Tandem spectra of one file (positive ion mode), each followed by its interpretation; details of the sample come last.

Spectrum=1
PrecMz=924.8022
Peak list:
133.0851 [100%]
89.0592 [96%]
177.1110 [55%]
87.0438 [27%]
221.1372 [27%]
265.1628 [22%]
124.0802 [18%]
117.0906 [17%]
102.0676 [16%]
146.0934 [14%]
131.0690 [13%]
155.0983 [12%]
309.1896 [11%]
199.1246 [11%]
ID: Low-mass fragments fit 89.0592 C4H9O2+, 87.0438 C4H7O2+. Possible markers: 89.0592 (polyethylene glycol unit). RT 264 s.

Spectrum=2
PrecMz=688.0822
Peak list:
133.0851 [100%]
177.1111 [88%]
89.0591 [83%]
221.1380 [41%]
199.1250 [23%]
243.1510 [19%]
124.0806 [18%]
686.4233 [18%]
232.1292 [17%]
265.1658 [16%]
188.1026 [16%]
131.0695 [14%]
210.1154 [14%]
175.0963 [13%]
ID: Low-mass fragments fit 89.0591 C4H9O2+. Possible markers: 89.0591 (polyethylene glycol unit). RT 241 s.

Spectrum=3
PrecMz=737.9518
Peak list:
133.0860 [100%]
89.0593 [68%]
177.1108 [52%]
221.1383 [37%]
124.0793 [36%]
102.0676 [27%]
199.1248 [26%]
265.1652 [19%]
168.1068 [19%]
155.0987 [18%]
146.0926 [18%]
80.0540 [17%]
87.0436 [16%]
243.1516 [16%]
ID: Low-mass fragments fit 89.0593 C4H9O2+, 87.0436 C4H7O2+. Possible markers: 89.0593 (polyethylene glycol unit). RT 271 s.

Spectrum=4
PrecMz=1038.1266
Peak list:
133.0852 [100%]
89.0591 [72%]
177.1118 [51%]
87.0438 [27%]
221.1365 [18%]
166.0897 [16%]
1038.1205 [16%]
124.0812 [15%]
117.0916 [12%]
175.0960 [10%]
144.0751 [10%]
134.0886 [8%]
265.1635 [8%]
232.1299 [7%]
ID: Low-mass fragments fit 117.0916 C6H13O2+, 89.0591 C4H9O2+, 87.0438 C4H7O2+. Possible markers: 89.0591 (polyethylene glycol unit). RT 268 s.

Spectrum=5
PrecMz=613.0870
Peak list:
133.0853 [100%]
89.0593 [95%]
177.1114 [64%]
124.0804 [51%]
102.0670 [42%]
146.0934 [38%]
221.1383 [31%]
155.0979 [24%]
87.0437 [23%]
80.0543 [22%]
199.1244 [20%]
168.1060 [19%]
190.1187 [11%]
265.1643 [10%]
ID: Low-mass fragments fit 89.0593 C4H9O2+, 87.0437 C4H7O2+. Possible markers: 89.0593 (polyethylene glycol unit). RT 270 s.

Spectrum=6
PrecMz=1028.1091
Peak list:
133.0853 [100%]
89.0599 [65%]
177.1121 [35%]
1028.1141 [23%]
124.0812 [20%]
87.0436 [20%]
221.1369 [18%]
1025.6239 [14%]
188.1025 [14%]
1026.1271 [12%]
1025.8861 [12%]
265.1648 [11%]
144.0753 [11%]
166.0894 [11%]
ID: Low-mass fragments fit 89.0599 C4H9O2+, 87.0436 C4H7O2+. Possible markers: 89.0599 (polyethylene glycol unit). RT 268 s.

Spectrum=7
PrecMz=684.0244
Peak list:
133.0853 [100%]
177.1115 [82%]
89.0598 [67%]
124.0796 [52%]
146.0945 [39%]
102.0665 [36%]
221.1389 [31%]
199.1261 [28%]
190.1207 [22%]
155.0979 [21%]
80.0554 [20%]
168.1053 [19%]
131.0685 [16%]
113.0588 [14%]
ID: Low-mass fragments fit 89.0598 C4H9O2+. Possible markers: 89.0598 (polyethylene glycol unit). RT 282 s.

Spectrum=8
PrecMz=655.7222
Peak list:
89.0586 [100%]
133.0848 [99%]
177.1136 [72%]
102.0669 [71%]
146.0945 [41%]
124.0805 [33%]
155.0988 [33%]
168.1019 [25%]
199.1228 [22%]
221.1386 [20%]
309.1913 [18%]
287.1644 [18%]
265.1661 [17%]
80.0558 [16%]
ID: Low-mass fragments fit 89.0586 C4H9O2+. Possible markers: 89.0586 (polyethylene glycol unit). RT 284 s.

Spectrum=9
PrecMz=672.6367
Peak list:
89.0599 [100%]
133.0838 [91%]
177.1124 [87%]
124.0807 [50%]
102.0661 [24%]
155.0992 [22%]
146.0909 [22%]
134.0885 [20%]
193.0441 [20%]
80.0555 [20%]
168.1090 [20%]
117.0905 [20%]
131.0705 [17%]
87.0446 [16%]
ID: Low-mass fragments fit 131.0705 C6H11O3+, 89.0599 C4H9O2+, 87.0446 C4H7O2+. Possible markers: 89.0599 (polyethylene glycol unit). RT 279 s.

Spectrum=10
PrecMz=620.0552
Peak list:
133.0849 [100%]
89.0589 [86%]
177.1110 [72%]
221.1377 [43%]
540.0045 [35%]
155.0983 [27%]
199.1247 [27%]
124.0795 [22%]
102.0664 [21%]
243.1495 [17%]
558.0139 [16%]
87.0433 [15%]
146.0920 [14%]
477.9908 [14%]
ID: Low-mass fragments fit 89.0589 C4H9O2+, 87.0433 C4H7O2+. Possible markers: 89.0589 (polyethylene glycol unit). RT 237 s.

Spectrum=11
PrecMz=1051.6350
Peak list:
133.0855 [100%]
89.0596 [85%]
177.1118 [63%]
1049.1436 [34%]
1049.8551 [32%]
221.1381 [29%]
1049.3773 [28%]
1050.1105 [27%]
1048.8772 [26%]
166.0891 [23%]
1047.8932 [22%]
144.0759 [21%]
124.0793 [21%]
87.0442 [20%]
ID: Low-mass fragments fit 144.0759 C5H10N3O2+, 89.0596 C4H9O2+, 87.0442 C4H7O2+. Possible markers: 89.0596 (polyethylene glycol unit). RT 269 s.

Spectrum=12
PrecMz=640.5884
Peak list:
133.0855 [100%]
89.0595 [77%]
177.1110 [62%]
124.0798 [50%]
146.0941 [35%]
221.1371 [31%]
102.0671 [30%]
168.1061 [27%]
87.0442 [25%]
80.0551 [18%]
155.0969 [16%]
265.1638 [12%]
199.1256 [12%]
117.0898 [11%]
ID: Ion formula probably C39H78NO5+. (p = 0.68). RT 280 s.
Peaks:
  117.0898 = C6H13O2+
  87.0442 = C4H7O2+

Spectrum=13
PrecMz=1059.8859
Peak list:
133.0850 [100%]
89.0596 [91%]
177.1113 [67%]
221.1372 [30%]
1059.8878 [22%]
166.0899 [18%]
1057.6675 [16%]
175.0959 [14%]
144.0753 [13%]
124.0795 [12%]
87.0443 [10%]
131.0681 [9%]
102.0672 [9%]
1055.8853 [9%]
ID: Low-mass fragments fit 89.0596 C4H9O2+, 87.0443 C4H7O2+. Possible markers: 89.0596 (polyethylene glycol unit). RT 269 s.

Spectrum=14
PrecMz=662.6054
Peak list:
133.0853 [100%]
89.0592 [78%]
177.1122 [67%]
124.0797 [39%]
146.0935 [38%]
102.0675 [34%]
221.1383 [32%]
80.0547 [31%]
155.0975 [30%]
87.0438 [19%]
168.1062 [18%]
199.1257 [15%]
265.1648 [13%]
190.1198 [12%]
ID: Low-mass fragments fit 89.0592 C4H9O2+, 87.0438 C4H7O2+. Possible markers: 89.0592 (polyethylene glycol unit). RT 281 s.

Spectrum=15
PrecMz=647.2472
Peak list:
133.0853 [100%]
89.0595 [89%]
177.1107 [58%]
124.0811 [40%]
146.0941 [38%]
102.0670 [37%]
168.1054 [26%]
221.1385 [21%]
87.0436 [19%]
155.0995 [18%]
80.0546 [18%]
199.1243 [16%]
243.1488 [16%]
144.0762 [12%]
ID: Low-mass fragments fit 89.0595 C4H9O2+, 87.0436 C4H7O2+. Possible markers: 89.0595 (polyethylene glycol unit). RT 272 s.

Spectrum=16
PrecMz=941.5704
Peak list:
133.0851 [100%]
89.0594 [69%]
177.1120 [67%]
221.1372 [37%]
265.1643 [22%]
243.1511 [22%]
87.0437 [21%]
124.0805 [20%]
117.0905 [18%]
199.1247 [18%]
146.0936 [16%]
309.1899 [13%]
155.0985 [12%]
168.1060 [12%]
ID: Low-mass fragments fit 89.0594 C4H9O2+, 87.0437 C4H7O2+. Possible markers: 89.0594 (polyethylene glycol unit). RT 265 s.

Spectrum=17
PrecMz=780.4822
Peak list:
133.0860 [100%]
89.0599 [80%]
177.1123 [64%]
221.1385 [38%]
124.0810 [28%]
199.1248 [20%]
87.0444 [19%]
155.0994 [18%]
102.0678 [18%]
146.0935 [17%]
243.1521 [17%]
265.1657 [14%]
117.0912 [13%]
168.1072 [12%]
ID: Low-mass fragments fit 117.0912 C6H13O2+, 89.0599 C4H9O2+, 87.0444 C4H7O2+. Possible markers: 89.0599 (polyethylene glycol unit). RT 258 s.

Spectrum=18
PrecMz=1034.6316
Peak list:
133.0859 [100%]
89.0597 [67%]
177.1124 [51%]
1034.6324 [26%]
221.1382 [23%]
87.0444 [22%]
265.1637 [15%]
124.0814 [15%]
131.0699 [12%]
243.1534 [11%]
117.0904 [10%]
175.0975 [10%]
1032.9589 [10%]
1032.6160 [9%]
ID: C45H96NO24+; most likely C45H92O24 as [M+NH4]+. No structure assigned. (p = 0.77). RT 258 s.
Peaks:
  1034.6324 = precursor
  265.1637 = C12H25O6+
  131.0699 = C6H11O3+
  117.0904 = C6H13O2+
  89.0597 = C4H9O2+
  87.0444 = C4H7O2+

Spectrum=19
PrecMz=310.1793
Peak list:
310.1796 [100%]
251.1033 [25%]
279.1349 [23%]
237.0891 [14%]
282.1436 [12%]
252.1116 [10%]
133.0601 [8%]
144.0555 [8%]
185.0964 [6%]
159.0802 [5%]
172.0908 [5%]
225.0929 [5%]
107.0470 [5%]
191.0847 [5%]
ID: Ion formula C20H24NO2+; adduct and structure open. This scan alone may not settle the call. RT 167 s.

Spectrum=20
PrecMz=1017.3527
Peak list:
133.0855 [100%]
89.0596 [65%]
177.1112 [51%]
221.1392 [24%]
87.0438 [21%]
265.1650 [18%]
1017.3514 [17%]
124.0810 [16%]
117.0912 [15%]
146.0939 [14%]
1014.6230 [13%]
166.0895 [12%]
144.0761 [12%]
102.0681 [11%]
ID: Low-mass fragments fit 144.0761 C5H10N3O2+, 117.0912 C6H13O2+, 89.0596 C4H9O2+, 87.0438 C4H7O2+. Possible markers: 89.0596 (polyethylene glycol unit). RT 267 s.

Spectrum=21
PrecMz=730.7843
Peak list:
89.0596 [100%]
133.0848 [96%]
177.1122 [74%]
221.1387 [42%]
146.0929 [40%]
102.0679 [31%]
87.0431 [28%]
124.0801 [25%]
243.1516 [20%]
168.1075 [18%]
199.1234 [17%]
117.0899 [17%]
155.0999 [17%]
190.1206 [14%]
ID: Low-mass fragments fit 89.0596 C4H9O2+, 87.0431 C4H7O2+. Possible markers: 89.0596 (polyethylene glycol unit). RT 271 s.

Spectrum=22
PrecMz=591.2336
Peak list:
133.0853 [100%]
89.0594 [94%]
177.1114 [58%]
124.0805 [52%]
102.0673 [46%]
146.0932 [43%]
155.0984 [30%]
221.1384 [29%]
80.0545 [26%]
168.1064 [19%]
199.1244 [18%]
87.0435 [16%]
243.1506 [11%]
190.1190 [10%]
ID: Low-mass fragments fit 89.0594 C4H9O2+, 87.0435 C4H7O2+. Possible markers: 89.0594 (polyethylene glycol unit). RT 270 s.

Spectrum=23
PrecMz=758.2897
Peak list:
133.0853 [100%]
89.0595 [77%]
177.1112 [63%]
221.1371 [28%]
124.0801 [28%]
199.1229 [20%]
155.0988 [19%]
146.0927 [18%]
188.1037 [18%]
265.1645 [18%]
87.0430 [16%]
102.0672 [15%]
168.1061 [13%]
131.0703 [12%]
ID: Low-mass fragments fit 131.0703 C6H11O3+, 89.0595 C4H9O2+, 87.0430 C4H7O2+. Possible markers: 89.0595 (polyethylene glycol unit). RT 271 s.

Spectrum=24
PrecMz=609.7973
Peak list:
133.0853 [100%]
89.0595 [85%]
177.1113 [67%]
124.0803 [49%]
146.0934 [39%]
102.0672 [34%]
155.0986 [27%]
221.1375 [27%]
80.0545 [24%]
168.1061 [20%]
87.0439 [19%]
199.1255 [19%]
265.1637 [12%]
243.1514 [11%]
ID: Low-mass fragments fit 89.0595 C4H9O2+, 87.0439 C4H7O2+. Possible markers: 89.0595 (polyethylene glycol unit). RT 270 s.

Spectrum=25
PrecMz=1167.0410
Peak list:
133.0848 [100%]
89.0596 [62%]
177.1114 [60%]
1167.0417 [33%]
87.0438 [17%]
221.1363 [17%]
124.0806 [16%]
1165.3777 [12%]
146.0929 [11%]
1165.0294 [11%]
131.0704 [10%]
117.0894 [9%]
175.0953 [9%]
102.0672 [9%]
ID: Low-mass fragments fit 131.0704 C6H11O3+, 89.0596 C4H9O2+, 87.0438 C4H7O2+. Possible markers: 89.0596 (polyethylene glycol unit). RT 262 s.

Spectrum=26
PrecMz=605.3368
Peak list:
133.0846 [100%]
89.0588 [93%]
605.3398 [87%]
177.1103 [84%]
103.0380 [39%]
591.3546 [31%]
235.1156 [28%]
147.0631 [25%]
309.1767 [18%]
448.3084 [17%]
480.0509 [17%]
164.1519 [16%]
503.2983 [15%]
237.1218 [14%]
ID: Ion formula probably C26H53O15+. RT 180 s.

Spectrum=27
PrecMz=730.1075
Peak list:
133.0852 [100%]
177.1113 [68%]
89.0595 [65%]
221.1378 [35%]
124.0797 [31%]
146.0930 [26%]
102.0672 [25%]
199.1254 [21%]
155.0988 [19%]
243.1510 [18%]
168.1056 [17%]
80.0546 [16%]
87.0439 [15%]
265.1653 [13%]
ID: Low-mass fragments fit 89.0595 C4H9O2+, 87.0439 C4H7O2+. Possible markers: 89.0595 (polyethylene glycol unit). RT 269 s.

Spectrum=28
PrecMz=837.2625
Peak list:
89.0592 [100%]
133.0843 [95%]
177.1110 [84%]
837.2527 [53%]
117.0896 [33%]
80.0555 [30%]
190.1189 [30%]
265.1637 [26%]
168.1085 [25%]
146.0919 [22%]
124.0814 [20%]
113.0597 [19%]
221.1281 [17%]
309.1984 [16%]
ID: Ion formula probably C40H46NaO18+. This ion alone may not settle the call. RT 281 s.

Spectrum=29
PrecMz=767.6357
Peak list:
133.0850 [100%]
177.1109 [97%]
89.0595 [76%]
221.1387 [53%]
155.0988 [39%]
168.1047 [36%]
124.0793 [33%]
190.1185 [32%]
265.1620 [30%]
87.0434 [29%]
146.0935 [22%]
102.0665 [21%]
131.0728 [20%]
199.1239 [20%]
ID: Low-mass fragments fit 89.0595 C4H9O2+, 87.0434 C4H7O2+. Possible markers: 89.0595 (polyethylene glycol unit). RT 272 s.

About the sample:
Sample origin: Homo sapiens
Instrument: maXis
Study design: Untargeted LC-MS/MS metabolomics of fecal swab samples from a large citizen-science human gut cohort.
Material: feces
Extract: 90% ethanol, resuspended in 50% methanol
Clinical group: unhealthy (not otherwise specified)
Title: AmericanGut3K dataset
Keywords: Fecal
Repository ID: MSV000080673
